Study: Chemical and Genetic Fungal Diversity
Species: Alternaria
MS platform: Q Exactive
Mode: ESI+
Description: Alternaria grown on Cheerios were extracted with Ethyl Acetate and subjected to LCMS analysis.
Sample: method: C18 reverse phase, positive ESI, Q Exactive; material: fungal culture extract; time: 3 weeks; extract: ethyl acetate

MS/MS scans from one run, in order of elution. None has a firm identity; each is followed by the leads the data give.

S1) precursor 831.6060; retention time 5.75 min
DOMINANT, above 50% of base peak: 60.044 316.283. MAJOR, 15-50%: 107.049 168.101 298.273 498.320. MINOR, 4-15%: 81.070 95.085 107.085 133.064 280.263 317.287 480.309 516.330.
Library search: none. Formula: undetermined. Fragments with one fitting formula: 107.049 C7H7O+, 95.085 C7H11+, 60.044 C2H6NO+.

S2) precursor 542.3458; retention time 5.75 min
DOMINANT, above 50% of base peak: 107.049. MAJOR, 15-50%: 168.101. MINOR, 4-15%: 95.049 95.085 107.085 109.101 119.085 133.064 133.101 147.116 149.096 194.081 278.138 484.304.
Ion formula probably C32H48NO6+.
Assigned peaks: m/z 95.049 C6H7O+; m/z 95.085 C7H11+; m/z 107.049 C7H7O+; m/z 107.085 C8H11+; m/z 109.101 C8H13+; m/z 119.085 C9H11+; m/z 133.064 C9H9O+; m/z 149.096 C10H13O+; m/z 168.101 C9H14NO2+; m/z 194.081 C10H12NO3+; m/z 278.138 C15H20NO4+; m/z 484.304 C29H42NO5+ (C3H6O lost)

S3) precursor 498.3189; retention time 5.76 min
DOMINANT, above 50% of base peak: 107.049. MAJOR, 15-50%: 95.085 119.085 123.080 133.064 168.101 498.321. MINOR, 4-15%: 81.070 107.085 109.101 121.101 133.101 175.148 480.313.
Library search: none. Ranked ion formulas (unconfirmed): C30H44NO5+ (score 0.43, explains 96%). Fragments with one fitting formula: 123.080 C8H11O+, 119.085 C9H11+, 109.101 C8H13+, 107.085 C8H11+, 107.049 C7H7O+, 95.085 C7H11+, 81.070 C6H9+.

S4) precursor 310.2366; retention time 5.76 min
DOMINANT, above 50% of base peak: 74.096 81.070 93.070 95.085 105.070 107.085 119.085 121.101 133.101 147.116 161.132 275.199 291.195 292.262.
The ion is C18H32NO3+.
Assigned peaks: m/z 81.070 C6H9+; m/z 93.070 C7H9+; m/z 95.085 C7H11+; m/z 105.070 C8H9+; m/z 107.085 C8H11+; m/z 119.085 C9H11+; m/z 161.132 C12H17+; m/z 275.199 C18H27O2+ (H2O + NH3 lost)

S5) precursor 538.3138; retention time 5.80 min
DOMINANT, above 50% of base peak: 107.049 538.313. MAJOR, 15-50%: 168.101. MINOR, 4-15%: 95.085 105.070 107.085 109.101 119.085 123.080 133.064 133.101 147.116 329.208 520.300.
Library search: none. Ranked ion formulas (unconfirmed): C25H49NO9P+ (score 0.40, explains 96%). Fragments with one fitting formula: 123.080 C8H11O+, 119.085 C9H11+, 109.101 C8H13+, 107.085 C8H11+, 107.049 C7H7O+, 105.070 C8H9+, 95.085 C7H11+.

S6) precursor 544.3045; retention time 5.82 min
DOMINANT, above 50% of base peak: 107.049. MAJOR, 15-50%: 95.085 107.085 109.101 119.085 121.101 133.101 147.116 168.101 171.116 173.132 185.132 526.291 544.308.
Likely formula C34H41NO5 ([M+H]+, ion C34H42NO5+).
Assigned peaks: m/z 95.085 C7H11+; m/z 107.049 C7H7O+; m/z 107.085 C8H11+; m/z 109.101 C8H13+; m/z 119.085 C9H11+; m/z 168.101 C9H14NO2+; m/z 171.116 C13H15+; m/z 173.132 C13H17+; m/z 185.132 C14H17+; m/z 544.308 precursor
Chance of each structure for C34H41NO5 [M+H]+: Phomapyrrolidone C, CC1=CC2(C)C(=C(C)C3C4CC(C)CC(C)C4C4Oc5ccc(cc5)CC5(O)N=C(O)C6(OC56)C(=O)C2C43)C1C 0.11; not listed 0.89

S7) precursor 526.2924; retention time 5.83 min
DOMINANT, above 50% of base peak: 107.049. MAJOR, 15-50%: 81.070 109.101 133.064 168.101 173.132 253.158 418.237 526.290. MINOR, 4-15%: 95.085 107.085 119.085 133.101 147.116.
Ion formula probably C34H40NO4+. This ion alone may not settle the call.
Assigned peaks: m/z 81.070 C6H9+; m/z 95.085 C7H11+; m/z 107.049 C7H7O+; m/z 107.085 C8H11+; m/z 109.101 C8H13+; m/z 119.085 C9H11+; m/z 133.064 C9H9O+; m/z 168.101 C9H14NO2+; m/z 173.132 C13H17+; m/z 253.158 C18H21O+; m/z 418.237 C27H32NO3+; m/z 526.290 precursor

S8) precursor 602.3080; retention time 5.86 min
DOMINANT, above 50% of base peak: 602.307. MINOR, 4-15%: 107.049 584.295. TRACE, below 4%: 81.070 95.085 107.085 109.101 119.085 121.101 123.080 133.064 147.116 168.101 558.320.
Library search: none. Ranked ion formulas (unconfirmed): C34H45NNaO7+ (score 0.20, explains 90%). Neutral losses: CO2 to 558.320. Fragments with one fitting formula: 123.080 C8H11O+, 119.085 C9H11+, 109.101 C8H13+, 107.085 C8H11+, 107.049 C7H7O+, 95.085 C7H11+, 81.070 C6H9+.

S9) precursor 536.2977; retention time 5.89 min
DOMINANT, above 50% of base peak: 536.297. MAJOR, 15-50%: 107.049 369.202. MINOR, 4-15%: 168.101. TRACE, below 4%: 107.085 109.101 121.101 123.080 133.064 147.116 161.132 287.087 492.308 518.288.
Ion formula probably C30H43NNaO6+. This ion alone may not settle the call.
Assigned peaks: m/z 107.049 C7H7O+; m/z 107.085 C8H11+; m/z 109.101 C8H13+; m/z 123.080 C8H11O+; m/z 133.064 C9H9O+; m/z 161.132 C12H17+; m/z 168.101 C9H14NO2+; m/z 287.087 C14H16NaO5+; m/z 369.202 C21H30NaO4+; m/z 492.308 C29H43NNaO4+ (CO2 lost); m/z 518.288 C30H41NNaO5+ (H2O lost); m/z 536.297 precursor

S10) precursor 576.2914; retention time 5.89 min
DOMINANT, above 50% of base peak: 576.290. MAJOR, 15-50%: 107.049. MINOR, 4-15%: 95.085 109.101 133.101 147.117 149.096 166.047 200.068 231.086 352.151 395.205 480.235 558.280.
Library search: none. Ranked ion formulas (unconfirmed): C27H47NO10P+ (score 0.61, explains 100%); C32H43NNaO7+ (score 0.29, explains 100%). The first would be C27H46NO10P as [M+H]+. Under C27H47NO10P+: main product ions: 558.280 C27H45NO9P+, 480.235 C21H39NO9P+, 395.205 C21H31O7+, 352.151 C14H27NO7P+, 231.086 C10H15O6+, 200.068 C5H15NO5P+, 149.096 C10H13O+, 109.101 C8H13+, 107.049 C7H7O+, 95.085 C7H11+. Neutral losses: H2O to 558.280.

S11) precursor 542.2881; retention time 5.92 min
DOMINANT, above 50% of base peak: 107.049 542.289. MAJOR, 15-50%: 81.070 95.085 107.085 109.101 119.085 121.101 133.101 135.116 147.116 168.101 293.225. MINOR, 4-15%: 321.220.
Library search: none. Ranked ion formulas (unconfirmed): C34H40NO5+ (score 0.87, explains 100%). Under C34H40NO5+: assigned ions: 321.220 C23H29O+, 293.225 C22H29+, 168.101 C9H14NO2+, 135.116 C10H15+, 119.085 C9H11+, 109.101 C8H13+, 107.085 C8H11+, 107.049 C7H7O+, 95.085 C7H11+, 81.070 C6H9+.

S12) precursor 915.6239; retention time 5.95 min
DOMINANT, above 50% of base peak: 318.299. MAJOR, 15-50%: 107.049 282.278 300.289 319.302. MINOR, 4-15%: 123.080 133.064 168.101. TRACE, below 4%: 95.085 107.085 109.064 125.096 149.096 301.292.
Ion formula probably C48H83N8O9+. This scan alone may not settle the call.
Assigned peaks: m/z 107.049 C7H7O+; m/z 123.080 C8H11O+; m/z 133.064 C9H9O+; m/z 168.101 C9H14NO2+; m/z 282.278 C18H36NO+; m/z 300.289 C18H38NO2+; m/z 318.299 C18H40NO3+

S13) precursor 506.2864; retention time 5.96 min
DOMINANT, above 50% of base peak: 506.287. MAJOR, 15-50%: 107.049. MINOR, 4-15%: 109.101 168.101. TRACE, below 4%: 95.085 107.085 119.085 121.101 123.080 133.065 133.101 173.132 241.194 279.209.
Likely formula C29H41NO5 ([M+Na]+, ion C29H41NNaO5+). This ion alone may not settle the call.
Assigned peaks: m/z 95.085 C7H11+; m/z 107.049 C7H7O+; m/z 107.085 C8H11+; m/z 109.101 C8H13+; m/z 119.085 C9H11+; m/z 123.080 C8H11O+; m/z 133.065 C9H9O+; m/z 168.101 C9H14NO2+; m/z 173.132 C13H17+; m/z 241.194 C18H25+; m/z 279.209 C21H27+; m/z 506.287 precursor

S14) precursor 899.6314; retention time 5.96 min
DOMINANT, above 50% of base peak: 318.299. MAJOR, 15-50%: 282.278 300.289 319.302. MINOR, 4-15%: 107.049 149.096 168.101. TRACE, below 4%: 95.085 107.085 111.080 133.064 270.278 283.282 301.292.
Ion formula probably C52H87N2O10+.
Assigned peaks: m/z 107.049 C7H7O+; m/z 149.096 C10H13O+; m/z 168.101 C9H14NO2+; m/z 282.278 C18H36NO+; m/z 300.289 C18H38NO2+; m/z 318.299 C18H40NO3+

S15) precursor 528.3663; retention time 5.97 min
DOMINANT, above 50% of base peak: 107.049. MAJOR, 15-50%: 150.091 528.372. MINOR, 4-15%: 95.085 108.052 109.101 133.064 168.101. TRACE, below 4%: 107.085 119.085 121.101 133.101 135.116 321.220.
Likely formula C32H49NO5 ([M+H]+, ion C32H50NO5+).
Assigned peaks: m/z 95.085 C7H11+; m/z 107.049 C7H7O+; m/z 109.101 C8H13+; m/z 133.064 C9H9O+; m/z 150.091 C9H12NO+; m/z 168.101 C9H14NO2+; m/z 528.372 precursor
